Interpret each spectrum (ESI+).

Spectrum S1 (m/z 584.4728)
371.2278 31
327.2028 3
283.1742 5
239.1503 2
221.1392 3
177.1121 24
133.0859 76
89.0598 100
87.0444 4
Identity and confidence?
[M+NH4]+ of C30H62O9; a weak lead is CCCCCCCCCCCCCCOCCOCCOCCOCCOCCOCCOCCOCCO or something close to it. Confidence 0.60. Retention time: 6.6 min.
Annotated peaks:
371.2278: C16H35O9+
177.1121: C8H17O4+
133.0859: C6H13O3+
89.0598: C4H9O2+
Structure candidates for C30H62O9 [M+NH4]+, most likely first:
CCCCCCCCCCCCCCOCCOCCOCCOCCOCCOCCOCCOCCO, p=0.60
other, p=0.40

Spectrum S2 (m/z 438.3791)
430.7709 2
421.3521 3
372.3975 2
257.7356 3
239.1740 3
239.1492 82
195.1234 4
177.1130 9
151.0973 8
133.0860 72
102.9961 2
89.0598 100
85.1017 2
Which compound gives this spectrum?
Ion C23H52NO6+, likely [M+NH4]+ of C23H48O6; structure open. Confidence 0.88. Retention time: 6.5 min.
Annotated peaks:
239.1492: C10H23O6+
151.0973: C6H15O4+
Structure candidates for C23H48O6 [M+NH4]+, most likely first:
2-[2-[2-[2-(2-tridecoxyethoxy)ethoxy]ethoxy]ethoxy]ethanol, CCCCCCCCCCCCCOCCOCCOCCOCCOCCO, p=0.20
CCCCCCCCCCCC(C)OCCOCCOCCOCCOCCO (in silico), p=0.11
other, p=0.69

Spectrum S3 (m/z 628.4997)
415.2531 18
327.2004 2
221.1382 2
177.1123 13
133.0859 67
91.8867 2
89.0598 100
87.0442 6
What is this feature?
[M+NH4]+ of C32H66O10; a weak lead is CCCCCCCCCCCCCCOCCOCCOCCOCCOCCOCCOCCOCCOCCO or something close to it. Confidence 0.66. Retention time: 6.6 min.
Annotated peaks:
415.2531: C18H39O10+
177.1123: C8H17O4+
133.0859: C6H13O3+
89.0598: C4H9O2+
87.0442: C4H7O2+
Structure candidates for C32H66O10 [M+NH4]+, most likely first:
CCCCCCCCCCCCCCOCCOCCOCCOCCOCCOCCOCCOCCOCCO, p=0.66
other, p=0.34

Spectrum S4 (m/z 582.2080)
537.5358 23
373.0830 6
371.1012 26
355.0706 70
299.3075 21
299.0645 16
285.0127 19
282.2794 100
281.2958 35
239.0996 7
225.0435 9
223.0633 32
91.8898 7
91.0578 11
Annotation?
Reads as siloxane background ion. Confidence 0.95. Retention time: 6.5 min.

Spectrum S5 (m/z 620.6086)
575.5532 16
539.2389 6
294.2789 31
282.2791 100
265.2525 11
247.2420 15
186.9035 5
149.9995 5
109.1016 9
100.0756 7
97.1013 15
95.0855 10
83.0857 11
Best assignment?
Fragments with one fitting formula: 109.1016 C8H13+, 100.0756 C5H10NO+, 97.1013 C7H13+, 95.0855 C7H11+, 83.0857 C6H11+. Retention time: 6.6 min.

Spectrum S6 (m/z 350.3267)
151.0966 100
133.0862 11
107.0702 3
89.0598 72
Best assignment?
[M+NH4]+ of C19H40O4; a weak lead is 2-[2-(2-tridecoxyethoxy)ethoxy]ethanol, CCCCCCCCCCCCCOCCOCCOCCO or something close to it. Confidence 0.50. Retention time: 6.5 min.
Annotated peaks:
151.0966: C6H15O4+
Structure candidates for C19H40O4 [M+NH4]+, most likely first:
2-[2-(2-tridecoxyethoxy)ethoxy]ethanol, CCCCCCCCCCCCCOCCOCCOCCO, p=0.50
2-[2-(2-tridecan-2-yloxyethoxy)ethoxy]ethanol, CCCCCCCCCCCC(C)OCCOCCOCCO, p=0.09
other, p=0.41

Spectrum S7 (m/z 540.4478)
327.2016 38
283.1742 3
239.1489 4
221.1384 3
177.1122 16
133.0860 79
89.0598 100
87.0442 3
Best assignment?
[M+NH4]+ of C28H58O8; a weak lead is CCCCCCCCCCCCCCOCCOCCOCCOCCOCCOCCOCCO or something close to it. Confidence 0.61. Retention time: 6.6 min.
Annotated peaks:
327.2016: C14H31O8+
Structure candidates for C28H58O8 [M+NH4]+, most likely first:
CCCCCCCCCCCCCCOCCOCCOCCOCCOCCOCCOCCO, p=0.61
other, p=0.39

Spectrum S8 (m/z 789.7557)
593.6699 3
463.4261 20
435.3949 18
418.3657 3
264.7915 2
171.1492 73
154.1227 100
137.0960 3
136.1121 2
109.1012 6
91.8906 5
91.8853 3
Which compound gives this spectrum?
Fragments with one fitting formula: 171.1492 C9H19N2O+, 154.1227 C9H16NO+, 109.1012 C8H13+. Retention time: 6.6 min.

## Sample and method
MS platform: Q Exactive
Study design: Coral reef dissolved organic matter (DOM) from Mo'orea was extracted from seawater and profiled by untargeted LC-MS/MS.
Method: Q Exactive LC-MS/MS, PPL extract
Run type: blank
Data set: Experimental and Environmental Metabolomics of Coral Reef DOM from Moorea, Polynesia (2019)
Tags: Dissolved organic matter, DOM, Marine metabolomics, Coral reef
